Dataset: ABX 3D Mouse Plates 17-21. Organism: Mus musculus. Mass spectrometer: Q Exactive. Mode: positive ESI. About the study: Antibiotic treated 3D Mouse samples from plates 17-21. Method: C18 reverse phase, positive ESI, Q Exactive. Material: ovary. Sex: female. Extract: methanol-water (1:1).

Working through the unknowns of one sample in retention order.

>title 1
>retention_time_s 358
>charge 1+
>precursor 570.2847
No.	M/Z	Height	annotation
1	184.074	1000	C5H15NO4P+
2	385.275	874	C25H37O3+
3	67.055	287	C5H7+
4	93.070	281	C7H9+
5	185.077	260
6	91.054	254	C7H7+
7	79.055	247	C6H7+
8	81.070	210	C6H9+
9	105.070	166	C8H9+
10	386.277	164
11	95.086	157	C7H11+
12	119.086	148	C9H11+
13	131.086	140	C10H11+
14	86.097	128	C5H12N+
15	107.086	111	C8H11+
16	88.040	104	C3H6NO2+
17	133.101	97	C10H13+
18	145.101	95	C11H13+
19	117.070	92	C9H9+
20	186.078	63
21	55.055	60	C4H7+
22	125.000	60	C2H6O4P+
23	57.034	58	C3H5O+
24	143.086	55	C11H11+
25	121.101	52	C9H13+
26	159.117	50	C12H15+
27	109.101	49	C8H13+
28	129.070	46	C10H9+
Tentatively the lipid LPS 22:6 (C28H44NO9P, [M+H]+). A better scan would help confirm this.

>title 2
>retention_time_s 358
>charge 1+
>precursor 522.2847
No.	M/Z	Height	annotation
1	184.074	1000	C5H15NO4P+
2	337.273	387
3	185.077	220
4	81.070	73	C6H9+
5	86.097	72	C5H12N+
6	338.278	70
7	125.000	46	C2H6O4P+
8	167.982	45
9	475.014	43
10	67.055	39
11	260.177	39
12	79.105	36
Ion C24H45NO9P+, likely [M+H]+ of C24H44NO9P; structure open. Likely class: Glycerophospholipids. A better scan would help confirm this.

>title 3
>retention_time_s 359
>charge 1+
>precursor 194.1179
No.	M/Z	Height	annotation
1	194.118	1000	C11H16NO2+ (precursor)
2	135.044	579	C8H7O2+ (loss of C3H9N)
3	148.977	413
4	58.066	193	C3H8N+
5	130.967	184
6	112.967	68
7	111.969	54
8	71.930	41
9	129.979	37
10	109.959	36
11	136.048	36
12	130.977	26
13	107.049	26	C7H7O+ (loss of C4H9NO)
14	72.937	25
15	167.071	16
16	71.952	15
17	95.049	13
18	188.925	12
19	71.941	11
20	171.993	9
21	113.964	8
22	171.959	8
23	111.985	8
24	153.948	7
25	70.942	7
26	123.000	7
27	81.033	7
28	79.055	7
[M]+ of C11H16NO2; best candidate, uncertain: (4-carboxyphenyl)methyl-trimethylazanium, C[N+](C)(C)Cc1ccc(C(=O)O)cc1.
Structure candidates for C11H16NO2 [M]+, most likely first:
(4-carboxyphenyl)methyl-trimethylazanium, C[N+](C)(C)Cc1ccc(C(=O)O)cc1 52%
none of these 48%

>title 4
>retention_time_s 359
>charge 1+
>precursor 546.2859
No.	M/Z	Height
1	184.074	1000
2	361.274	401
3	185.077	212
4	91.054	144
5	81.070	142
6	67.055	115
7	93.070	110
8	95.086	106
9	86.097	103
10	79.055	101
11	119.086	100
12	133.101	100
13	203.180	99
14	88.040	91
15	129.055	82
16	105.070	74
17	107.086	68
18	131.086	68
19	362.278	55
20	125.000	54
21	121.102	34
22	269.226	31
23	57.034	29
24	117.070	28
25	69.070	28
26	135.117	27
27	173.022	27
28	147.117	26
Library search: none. Ranked ion formulas (unconfirmed): C25H44N3O8S+ (score 0.41, explains 97%). Small ions: 133.101 C10H13+, 131.086 C10H11+, 129.055 C6H9O3+, 119.086 C9H11+, 107.086 C8H11+, 105.070 C8H9+, 95.086 C7H11+, 93.070 C7H9+, 91.054 C7H7+, 88.040 C3H6NO2+, 86.097 C5H12N+, 81.070 C6H9+, 79.055 C6H7+, 67.055 C5H7+.

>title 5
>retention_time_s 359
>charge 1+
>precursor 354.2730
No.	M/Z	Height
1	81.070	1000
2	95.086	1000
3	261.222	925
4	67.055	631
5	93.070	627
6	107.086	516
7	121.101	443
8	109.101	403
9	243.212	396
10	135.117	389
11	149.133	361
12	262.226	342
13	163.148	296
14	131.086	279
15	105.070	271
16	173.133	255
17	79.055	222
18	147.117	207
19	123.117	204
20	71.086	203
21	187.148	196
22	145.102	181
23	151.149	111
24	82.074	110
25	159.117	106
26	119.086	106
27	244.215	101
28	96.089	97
Tentative composition C21H37O4+. What was isolated is the M+1 isotope of that ion.

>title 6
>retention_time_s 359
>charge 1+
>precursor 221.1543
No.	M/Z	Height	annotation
1	221.154	1000	C14H21O2+ (precursor)
2	156.970	908
3	147.045	458
4	107.086	450	C8H11+
5	95.049	412	C6H7O+
6	138.959	407
7	93.070	322	C7H9+
8	81.070	308	C6H9+
9	161.133	271	C12H17+ (loss of C2H4O2)
10	57.070	260	C4H9+
11	119.086	234	C9H11+
12	165.055	223
13	203.145	214
14	95.086	138	C7H11+
15	185.133	137	C14H17+ (loss of 2 H2O)
16	133.101	125	C10H13+ (loss of C4H8O2)
17	67.055	110	C5H7+
18	69.071	104	C5H9+
19	79.055	104	C6H7+
20	107.049	101	C7H7O+
21	91.054	100	C7H7+
22	84.960	98
23	175.148	93	C13H19+ (loss of CH2O2)
24	90.977	83
25	121.101	82	C9H13+
26	175.113	79	C12H15O+ (loss of C2H6O)
27	105.070	78	C8H9+
28	179.144	76	C12H19O+ (loss of C2H2O)
Tentative composition C14H21O2+.

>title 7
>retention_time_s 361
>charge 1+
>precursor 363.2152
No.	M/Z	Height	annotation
1	363.215	1000	C19H32NaO5+ (precursor)
2	235.131	406	C12H20NaO3+
3	237.110	268	C11H18NaO4+
4	236.134	38
5	238.113	15
6	67.055	10
7	167.994	10
8	91.054	9
9	95.086	8
10	177.128	8
11	204.186	6
12	289.346	6
13	141.161	6
14	93.070	6
15	105.070	6
16	103.868	6
17	57.034	6
18	103.910	6
Ion C19H32NaO5+, likely [M+Na]+ of C19H32O5; structure open.

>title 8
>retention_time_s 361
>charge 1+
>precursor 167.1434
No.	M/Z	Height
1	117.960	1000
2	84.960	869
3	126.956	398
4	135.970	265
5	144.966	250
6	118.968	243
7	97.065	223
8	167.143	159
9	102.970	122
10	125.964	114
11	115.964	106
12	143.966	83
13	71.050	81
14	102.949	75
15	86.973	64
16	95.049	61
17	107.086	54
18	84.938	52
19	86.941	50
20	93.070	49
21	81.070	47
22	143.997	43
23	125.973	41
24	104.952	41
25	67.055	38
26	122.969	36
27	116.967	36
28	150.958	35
Tentative composition C11H19O+. Much of the strong signal is not assigned to this ion.
